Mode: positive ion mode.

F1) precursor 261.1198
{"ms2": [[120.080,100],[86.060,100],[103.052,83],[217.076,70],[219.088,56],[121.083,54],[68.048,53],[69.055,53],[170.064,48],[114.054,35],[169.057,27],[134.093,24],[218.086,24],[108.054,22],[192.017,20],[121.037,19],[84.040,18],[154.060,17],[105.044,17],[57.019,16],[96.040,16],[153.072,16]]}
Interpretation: Ion formula C14H17N2O3+; adduct and structure open. This scan alone may not settle the call. tR 1.1 min.

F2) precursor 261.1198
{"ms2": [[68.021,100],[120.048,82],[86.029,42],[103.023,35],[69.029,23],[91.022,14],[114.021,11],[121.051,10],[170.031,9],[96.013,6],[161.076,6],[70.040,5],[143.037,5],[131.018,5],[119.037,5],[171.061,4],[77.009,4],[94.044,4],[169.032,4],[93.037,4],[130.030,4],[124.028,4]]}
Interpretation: Ion formula C14H17N2O3+; adduct and structure open. This scan alone may not settle the call. Much of the strong signal is not assigned to this ion. tR 1.0 min.

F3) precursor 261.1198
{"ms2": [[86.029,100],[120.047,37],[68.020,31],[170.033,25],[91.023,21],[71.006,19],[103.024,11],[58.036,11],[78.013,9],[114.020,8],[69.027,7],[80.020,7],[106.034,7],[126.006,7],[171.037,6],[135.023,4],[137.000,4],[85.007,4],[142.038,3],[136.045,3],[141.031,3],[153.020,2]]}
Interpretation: Ion formula C14H17N2O3+; adduct and structure open. This scan alone may not settle the call. Much of the strong signal is not assigned to this ion. tR 1.1 min.

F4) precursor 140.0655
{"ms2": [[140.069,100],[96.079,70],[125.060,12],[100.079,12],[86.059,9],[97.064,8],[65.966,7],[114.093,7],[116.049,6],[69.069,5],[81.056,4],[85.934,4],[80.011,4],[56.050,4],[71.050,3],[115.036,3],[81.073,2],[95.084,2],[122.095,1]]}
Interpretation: Low-mass fragments fit 86.059 C4H8NO+, 69.069 C5H9+. tR 1.4 min.

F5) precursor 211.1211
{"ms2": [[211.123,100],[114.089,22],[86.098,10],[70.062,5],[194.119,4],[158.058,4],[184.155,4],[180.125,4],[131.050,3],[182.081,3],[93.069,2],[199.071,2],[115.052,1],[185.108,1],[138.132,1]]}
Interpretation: Best ion formula, uncertain: C14H15N2+. This scan alone may not settle the call. tR 1.4 min.

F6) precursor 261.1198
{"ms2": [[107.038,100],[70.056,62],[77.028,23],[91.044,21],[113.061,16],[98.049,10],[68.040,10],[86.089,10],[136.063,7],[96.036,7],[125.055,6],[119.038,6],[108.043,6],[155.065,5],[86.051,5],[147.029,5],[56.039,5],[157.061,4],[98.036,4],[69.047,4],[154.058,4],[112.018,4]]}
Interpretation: Ion formula C14H17N2O3+; adduct and structure open. This scan alone may not settle the call. Much of the strong signal is not assigned to this ion. tR 1.0 min.

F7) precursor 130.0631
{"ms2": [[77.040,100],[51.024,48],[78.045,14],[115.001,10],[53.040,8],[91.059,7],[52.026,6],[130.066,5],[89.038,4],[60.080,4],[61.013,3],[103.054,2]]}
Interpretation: Low-mass fragments fit 53.040 C4H5+, 51.024 C4H3+. tR 1.3 min.

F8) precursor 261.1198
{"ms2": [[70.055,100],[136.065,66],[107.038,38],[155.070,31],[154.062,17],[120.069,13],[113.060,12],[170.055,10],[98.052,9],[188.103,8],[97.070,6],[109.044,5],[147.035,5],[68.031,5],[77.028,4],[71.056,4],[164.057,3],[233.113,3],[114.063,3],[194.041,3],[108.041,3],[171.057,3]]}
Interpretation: Ion formula C14H17N2O3+; adduct and structure open. This scan alone may not settle the call. tR 1.0 min.

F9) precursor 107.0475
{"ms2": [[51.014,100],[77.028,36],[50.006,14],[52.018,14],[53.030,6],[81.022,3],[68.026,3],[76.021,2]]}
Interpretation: Best ion formula, uncertain: C7H7O+. Much of the strong signal is not assigned to this ion. tR 1.0 min.

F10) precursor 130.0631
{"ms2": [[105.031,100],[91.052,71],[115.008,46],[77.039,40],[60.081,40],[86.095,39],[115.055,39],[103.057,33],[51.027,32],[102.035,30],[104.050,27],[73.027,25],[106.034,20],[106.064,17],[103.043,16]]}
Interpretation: Low-mass fragments fit 77.039 C6H5+, 73.027 C3H5O2+. tR 1.3 min.

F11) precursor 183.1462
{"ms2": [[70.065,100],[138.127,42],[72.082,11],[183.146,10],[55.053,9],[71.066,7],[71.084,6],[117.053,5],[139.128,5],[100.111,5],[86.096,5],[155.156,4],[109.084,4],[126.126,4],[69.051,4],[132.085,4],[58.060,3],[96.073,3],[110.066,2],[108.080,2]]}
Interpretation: Low-mass fragments fit 72.082 C4H10N+, 71.084 C5H11+. tR 1.2 min.

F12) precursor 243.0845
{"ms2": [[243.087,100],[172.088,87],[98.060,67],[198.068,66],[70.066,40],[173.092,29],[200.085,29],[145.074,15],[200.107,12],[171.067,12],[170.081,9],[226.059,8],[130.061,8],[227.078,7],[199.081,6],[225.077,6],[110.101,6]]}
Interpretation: Best ion formula, uncertain: C12H11N4O2+. tR 1.3 min.

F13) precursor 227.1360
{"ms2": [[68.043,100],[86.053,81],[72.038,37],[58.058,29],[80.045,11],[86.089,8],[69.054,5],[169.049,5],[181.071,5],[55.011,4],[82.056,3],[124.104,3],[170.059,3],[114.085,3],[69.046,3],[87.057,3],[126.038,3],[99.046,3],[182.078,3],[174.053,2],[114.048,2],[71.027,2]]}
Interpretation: Best ion formula, uncertain: C11H19N2O3+. This scan alone may not settle the call. Much of the strong signal is not assigned to this ion. tR 1.0 min.

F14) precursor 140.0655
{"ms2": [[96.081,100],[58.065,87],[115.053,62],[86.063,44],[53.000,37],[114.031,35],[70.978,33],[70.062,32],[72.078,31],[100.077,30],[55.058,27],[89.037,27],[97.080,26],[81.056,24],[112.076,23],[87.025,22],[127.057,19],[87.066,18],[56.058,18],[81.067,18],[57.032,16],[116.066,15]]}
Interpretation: Low-mass fragments fit 57.032 C3H5O+. tR 1.4 min.

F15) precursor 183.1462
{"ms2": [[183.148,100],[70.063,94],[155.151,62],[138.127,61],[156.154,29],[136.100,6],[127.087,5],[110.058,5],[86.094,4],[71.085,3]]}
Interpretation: C10H19N2O+; most likely C10H18N2O as [M+H]+. No structure assigned. Likely class: Carboxylic acids and derivatives. tR 1.2 min.
Peak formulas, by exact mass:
  70.063 C4H8N+
  110.058 C6H8NO+ loss of C4H11N
  127.087 C6H11N2O+ loss of C4H8
  138.127 C9H16N+ loss of CH3NO
  183.148 C10H19N2O+ (precursor)

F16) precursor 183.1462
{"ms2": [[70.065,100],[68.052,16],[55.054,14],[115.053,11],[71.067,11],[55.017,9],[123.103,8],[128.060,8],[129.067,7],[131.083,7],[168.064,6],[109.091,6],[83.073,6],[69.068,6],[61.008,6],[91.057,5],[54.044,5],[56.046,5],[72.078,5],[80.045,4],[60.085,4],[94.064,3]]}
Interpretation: Best ion formula, uncertain: C10H19N2O+. tR 1.2 min.
Peak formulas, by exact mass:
  55.017 C3H3O+
  55.054 C4H7+
  70.065 C4H8N+

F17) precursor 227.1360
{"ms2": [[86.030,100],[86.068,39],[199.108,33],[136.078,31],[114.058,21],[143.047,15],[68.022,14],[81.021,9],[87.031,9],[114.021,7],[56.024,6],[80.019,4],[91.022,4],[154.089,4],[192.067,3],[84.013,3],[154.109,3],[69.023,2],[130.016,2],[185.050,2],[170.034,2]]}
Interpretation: Best ion formula, uncertain: C11H19N2O3+. This scan alone may not settle the call. Much of the strong signal is not assigned to this ion. tR 1.0 min.

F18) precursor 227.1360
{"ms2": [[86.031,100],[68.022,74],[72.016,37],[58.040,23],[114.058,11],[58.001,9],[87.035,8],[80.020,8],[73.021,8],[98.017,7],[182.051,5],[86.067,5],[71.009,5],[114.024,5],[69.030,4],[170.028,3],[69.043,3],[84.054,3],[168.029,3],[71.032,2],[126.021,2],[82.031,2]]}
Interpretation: Best ion formula, uncertain: C11H19N2O3+. This scan alone may not settle the call. Much of the strong signal is not assigned to this ion. tR 1.0 min.

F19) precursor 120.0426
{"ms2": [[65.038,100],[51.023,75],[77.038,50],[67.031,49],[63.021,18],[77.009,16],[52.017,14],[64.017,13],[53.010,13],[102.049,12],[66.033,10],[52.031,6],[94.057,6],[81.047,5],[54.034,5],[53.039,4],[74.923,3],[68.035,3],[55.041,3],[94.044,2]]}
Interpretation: C7H6NO+; most likely C7H5NO as [M+H]+. No structure assigned. This scan alone may not settle the call. tR 1.4 min.
Peak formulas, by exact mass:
  51.023 C4H3+ loss of C3H3NO
  52.017 C3H2N+ loss of C4H4O
  53.039 C4H5+ loss of C3HNO
  54.034 C3H4N+ loss of C4H2O
  63.021 C5H3+ loss of C2H3NO
  64.017 C4H2N+ loss of C3H4O
  65.038 C5H5+ loss of C2HNO
  66.033 C4H4N+ loss of C3H2O
  77.038 C6H5+ loss of HNCO
Candidates, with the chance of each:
  Phenyl isocyanate, O=C=Nc1ccccc1 as [M+H]+ 0.27
  benzylidene(oxo)azanium, O=[N+]=Cc1ccccc1 as [M]+ 0.04
  Benzoxazole, c1ccc2ocnc2c1 as [M+H]+ 0.04
  other 0.65

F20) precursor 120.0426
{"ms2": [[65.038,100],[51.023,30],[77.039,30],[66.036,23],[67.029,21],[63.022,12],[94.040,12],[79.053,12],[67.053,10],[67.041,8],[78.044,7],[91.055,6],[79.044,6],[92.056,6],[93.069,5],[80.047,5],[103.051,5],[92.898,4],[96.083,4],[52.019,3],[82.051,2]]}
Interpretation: Ion formula C7H6NO+; adduct and structure open. This scan alone may not settle the call. tR 1.4 min.
Peak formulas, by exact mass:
  51.023 C4H3+ loss of C3H3NO
  63.022 C5H3+ loss of C2H3NO
  65.038 C5H5+ loss of C2HNO
  77.039 C6H5+ loss of HNCO

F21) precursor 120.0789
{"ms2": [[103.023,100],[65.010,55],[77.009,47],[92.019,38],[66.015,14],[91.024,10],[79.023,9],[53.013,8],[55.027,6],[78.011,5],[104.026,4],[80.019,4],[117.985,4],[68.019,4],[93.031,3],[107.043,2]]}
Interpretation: Unassigned. tR 1.3 min.

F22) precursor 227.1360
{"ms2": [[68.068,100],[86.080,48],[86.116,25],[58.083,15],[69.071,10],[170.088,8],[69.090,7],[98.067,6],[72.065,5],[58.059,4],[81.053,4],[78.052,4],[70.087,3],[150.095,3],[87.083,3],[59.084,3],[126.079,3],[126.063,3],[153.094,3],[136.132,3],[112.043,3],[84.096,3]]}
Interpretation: Best ion formula, uncertain: C11H19N2O3+. This scan alone may not settle the call. Much of the strong signal is not assigned to this ion. tR 0.9 min.

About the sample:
Organism or sample type: Antarctic bacteria
Instrument: Agilent QTOF
Preparation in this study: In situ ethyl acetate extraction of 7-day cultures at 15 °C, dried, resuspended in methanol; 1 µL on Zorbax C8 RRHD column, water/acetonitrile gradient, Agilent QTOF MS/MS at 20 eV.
Medium: M1
Treatment: sodium nitroprusside (SNP)
Study: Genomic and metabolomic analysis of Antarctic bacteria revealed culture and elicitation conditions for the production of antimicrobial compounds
